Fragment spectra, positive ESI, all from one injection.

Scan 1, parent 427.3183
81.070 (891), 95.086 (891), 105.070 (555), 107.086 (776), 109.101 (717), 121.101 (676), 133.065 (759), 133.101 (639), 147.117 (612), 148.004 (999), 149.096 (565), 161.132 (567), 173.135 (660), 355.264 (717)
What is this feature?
Fragments with one fitting formula: 161.132 C12H17+, 147.117 C11H15+, 133.101 C10H13+, 109.101 C8H13+, 107.086 C8H11+, 105.070 C8H9+, 95.086 C7H11+, 81.070 C6H9+. tR 4.6 min.

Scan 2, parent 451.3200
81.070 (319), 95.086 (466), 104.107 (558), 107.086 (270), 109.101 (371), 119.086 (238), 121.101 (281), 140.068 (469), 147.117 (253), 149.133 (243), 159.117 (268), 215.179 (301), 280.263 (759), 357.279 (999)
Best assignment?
Fragments with one fitting formula: 159.117 C12H15+, 149.133 C11H17+, 147.117 C11H15+, 119.086 C9H11+, 109.101 C8H13+, 107.086 C8H11+, 104.107 C5H14NO+, 95.086 C7H11+, 81.070 C6H9+. tR 5.0 min.

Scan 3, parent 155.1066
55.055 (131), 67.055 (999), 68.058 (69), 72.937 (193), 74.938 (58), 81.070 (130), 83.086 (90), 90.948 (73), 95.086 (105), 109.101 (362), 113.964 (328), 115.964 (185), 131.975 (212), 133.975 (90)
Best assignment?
Neutral losses: CH2O2 to 109.101, C2H4O2 to 95.086. Fragments with one fitting formula: 109.101 C8H13+, 95.086 C7H11+, 83.086 C6H11+, 81.070 C6H9+, 67.055 C5H7+, 55.055 C4H7+. tR 5.0 min.

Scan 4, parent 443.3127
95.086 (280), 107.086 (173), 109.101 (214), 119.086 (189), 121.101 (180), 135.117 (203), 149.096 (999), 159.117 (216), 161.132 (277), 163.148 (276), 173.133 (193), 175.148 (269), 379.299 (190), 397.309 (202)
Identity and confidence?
Neutral losses: CH2O2 to 397.309, CH2O2 + H2O to 379.299. Fragments with one fitting formula: 173.133 C13H17+, 163.148 C12H19+, 161.132 C12H17+, 159.117 C12H15+, 135.117 C10H15+, 119.086 C9H11+, 109.101 C8H13+, 107.086 C8H11+, 95.086 C7H11+. Candidate ion formulas, none certain: C28H43O4+ (score 0.44, explains 100%); C26H44NaO4+ (score 0.14, explains 100%); C23H43N2O6+ (score 0.14, explains 95%). tR 5.1 min.

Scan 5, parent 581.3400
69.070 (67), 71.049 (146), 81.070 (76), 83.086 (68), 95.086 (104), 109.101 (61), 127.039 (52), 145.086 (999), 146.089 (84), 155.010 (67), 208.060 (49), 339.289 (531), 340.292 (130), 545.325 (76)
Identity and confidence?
C28H54O10P+; most likely C28H53O10P as [M+H]+. No structure assigned. This scan alone may not settle the call. tR 5.2 min.
Assigned peaks: m/z 545.325 C28H50O8P+ loss of 2 H2O | m/z 339.289 C21H39O3+ | m/z 155.010 C3H8O5P+ | m/z 145.086 C7H13O3+ | m/z 127.039 C6H7O3+ | m/z 109.101 C8H13+ | m/z 95.086 C7H11+ | m/z 83.086 C6H11+ | m/z 81.070 C6H9+ | m/z 71.049 C4H7O+ | m/z 69.070 C5H9+

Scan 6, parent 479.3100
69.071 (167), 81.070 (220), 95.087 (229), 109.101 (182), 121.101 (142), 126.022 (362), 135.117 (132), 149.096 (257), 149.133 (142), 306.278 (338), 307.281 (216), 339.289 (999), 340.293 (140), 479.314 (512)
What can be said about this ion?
Fragments with one fitting formula: 149.133 C11H17+, 135.117 C10H15+, 109.101 C8H13+, 95.087 C7H11+, 81.070 C6H9+, 69.071 C5H9+. tR 5.2 min.

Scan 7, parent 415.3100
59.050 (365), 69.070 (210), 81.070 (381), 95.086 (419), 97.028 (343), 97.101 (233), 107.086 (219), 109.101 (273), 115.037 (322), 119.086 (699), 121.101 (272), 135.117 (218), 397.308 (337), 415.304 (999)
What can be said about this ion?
Fragments with one fitting formula: 135.117 C10H15+, 119.086 C9H11+, 109.101 C8H13+, 107.086 C8H11+, 97.101 C7H13+, 95.086 C7H11+, 81.070 C6H9+, 69.070 C5H9+, 59.050 C3H7O+. tR 5.3 min.

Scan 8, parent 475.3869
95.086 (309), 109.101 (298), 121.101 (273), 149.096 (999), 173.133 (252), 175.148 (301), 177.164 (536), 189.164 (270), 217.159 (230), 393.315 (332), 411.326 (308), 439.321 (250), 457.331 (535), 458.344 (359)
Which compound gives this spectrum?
Fragments with one fitting formula: 173.133 C13H17+, 109.101 C8H13+, 95.086 C7H11+. tR 5.3 min.

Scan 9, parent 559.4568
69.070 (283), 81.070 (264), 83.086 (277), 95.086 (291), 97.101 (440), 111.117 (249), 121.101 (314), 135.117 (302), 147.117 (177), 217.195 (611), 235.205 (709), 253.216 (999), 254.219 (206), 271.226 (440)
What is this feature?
Ion formula probably C32H63O7+. tR 5.3 min.
Assigned peaks: m/z 271.226 C16H31O3+ | m/z 253.216 C16H29O2+ | m/z 235.205 C16H27O+ | m/z 217.195 C16H25+ | m/z 147.117 C11H15+ | m/z 135.117 C10H15+ | m/z 111.117 C8H15+ | m/z 97.101 C7H13+ | m/z 95.086 C7H11+ | m/z 83.086 C6H11+ | m/z 81.070 C6H9+ | m/z 69.070 C5H9+
Possible structures for C32H62O7 [M+H]+ (probability): 7% O=C(O)CCCCCCCCC(O)CCCCCCOC(=O)CCCCCCCCC(O)CCCCCCO | 6% O=C(O)CCCCCCCCC(CCCCCCO)OC(=O)CCCCCCCCC(O)CCCCCCO | 87% not listed

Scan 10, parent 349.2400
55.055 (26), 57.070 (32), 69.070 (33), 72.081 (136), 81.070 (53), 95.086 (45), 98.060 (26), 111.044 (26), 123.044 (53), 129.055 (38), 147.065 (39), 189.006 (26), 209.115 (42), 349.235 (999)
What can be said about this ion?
Ion formula probably C21H33O4+. This scan alone may not settle the call. tR 5.3 min.
Assigned peaks: m/z 349.235 precursor | m/z 147.065 C6H11O4+ | m/z 129.055 C6H9O3+ | m/z 123.044 C7H7O2+ | m/z 111.044 C6H7O2+ | m/z 95.086 C7H11+ | m/z 81.070 C6H9+ | m/z 69.070 C5H9+ | m/z 57.070 C4H9+ | m/z 55.055 C4H7+

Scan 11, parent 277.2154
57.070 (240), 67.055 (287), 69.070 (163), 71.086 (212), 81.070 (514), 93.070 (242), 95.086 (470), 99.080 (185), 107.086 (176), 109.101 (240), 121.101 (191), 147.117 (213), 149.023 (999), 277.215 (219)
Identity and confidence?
The ion is C18H29O2+. tR 5.4 min.
Assigned peaks: m/z 277.215 precursor | m/z 147.117 C11H15+ loss of C7H14O2 | m/z 109.101 C8H13+ loss of C10H16O2 | m/z 107.086 C8H11+ loss of C10H18O2 | m/z 99.080 C6H11O+ loss of C12H18O | m/z 95.086 C7H11+ loss of C11H18O2 | m/z 93.070 C7H9+ loss of C11H20O2 | m/z 81.070 C6H9+ loss of C12H20O2 | m/z 71.086 C5H11+ | m/z 69.070 C5H9+ | m/z 67.055 C5H7+ | m/z 57.070 C4H9+

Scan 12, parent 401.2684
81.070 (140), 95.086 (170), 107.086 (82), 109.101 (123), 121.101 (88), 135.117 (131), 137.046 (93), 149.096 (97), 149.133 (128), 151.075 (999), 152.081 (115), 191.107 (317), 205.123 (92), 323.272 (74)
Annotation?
[M+H]+ of C25H36O4; best candidate, uncertain: 11'-carboxy-gamma-tocotrienol, CC(=CCCC1(C)CCc2cc(O)c(C)c(C)c2O1)CCC=C(C)CCC(=O)O. tR 5.4 min.
Assigned peaks: m/z 323.272 C24H35+ loss of CH2O4 | m/z 205.123 C13H17O2+ loss of C12H20O2 | m/z 191.107 C12H15O2+ | m/z 151.075 C9H11O2+ | m/z 149.133 C11H17+ | m/z 149.096 C10H13O+ | m/z 135.117 C10H15+ | m/z 109.101 C8H13+ | m/z 107.086 C8H11+ | m/z 95.086 C7H11+ | m/z 81.070 C6H9+
Possible structures for C25H36O4 [M+H]+ (probability): 55% 11'-carboxy-gamma-tocotrienol, CC(=CCCC1(C)CCc2cc(O)c(C)c(C)c2O1)CCC=C(C)CCC(=O)O | 45% not listed

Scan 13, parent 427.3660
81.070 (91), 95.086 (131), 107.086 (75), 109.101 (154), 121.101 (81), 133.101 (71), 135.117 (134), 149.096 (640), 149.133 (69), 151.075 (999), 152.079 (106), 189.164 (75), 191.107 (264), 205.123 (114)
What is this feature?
Fragments with one fitting formula: 149.133 C11H17+, 135.117 C10H15+, 133.101 C10H13+, 109.101 C8H13+, 107.086 C8H11+, 95.086 C7H11+, 81.070 C6H9+. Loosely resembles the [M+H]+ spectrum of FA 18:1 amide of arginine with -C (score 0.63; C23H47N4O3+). tR 5.4 min.

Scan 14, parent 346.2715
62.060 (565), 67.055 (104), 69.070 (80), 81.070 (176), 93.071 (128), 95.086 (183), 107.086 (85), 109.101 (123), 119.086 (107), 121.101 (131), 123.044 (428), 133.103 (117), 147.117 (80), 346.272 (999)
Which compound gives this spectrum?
Tentatively the lipid NAE 18:2 (C20H37NO2, [M+Na]+). This ion alone may not settle the call. tR 5.5 min.
Assigned peaks: m/z 346.272 precursor | m/z 147.117 C11H15+ loss of C9H22NNaO2 | m/z 123.044 C7H7O2+ | m/z 119.086 C9H11+ | m/z 109.101 C8H13+ | m/z 107.086 C8H11+ | m/z 95.086 C7H11+ | m/z 93.071 C7H9+ | m/z 81.070 C6H9+ | m/z 69.070 C5H9+ | m/z 67.055 C5H7+ | m/z 62.060 C2H8NO+

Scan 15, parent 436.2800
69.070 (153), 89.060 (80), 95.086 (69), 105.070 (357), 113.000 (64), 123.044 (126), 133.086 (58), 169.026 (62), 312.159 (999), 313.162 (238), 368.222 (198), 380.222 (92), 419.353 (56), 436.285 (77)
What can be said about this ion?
Fragments with one fitting formula: 105.070 C8H9+, 95.086 C7H11+, 89.060 C4H9O2+, 69.070 C5H9+. Candidate ion formulas, none certain: C21H43NO6P+ (score 0.22, explains 89%). tR 5.6 min.

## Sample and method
Source: Mus musculus
MS platform: Q Exactive
Sample: time: age 10 weeks; material: feces; medium: high-fat diet; method: RPLC positive mode Q Exactive; health: obstructive sleep apnea model; genotype: Ldlr knockout; treatment: intermittent hypoxia and hypercapnia
Dataset: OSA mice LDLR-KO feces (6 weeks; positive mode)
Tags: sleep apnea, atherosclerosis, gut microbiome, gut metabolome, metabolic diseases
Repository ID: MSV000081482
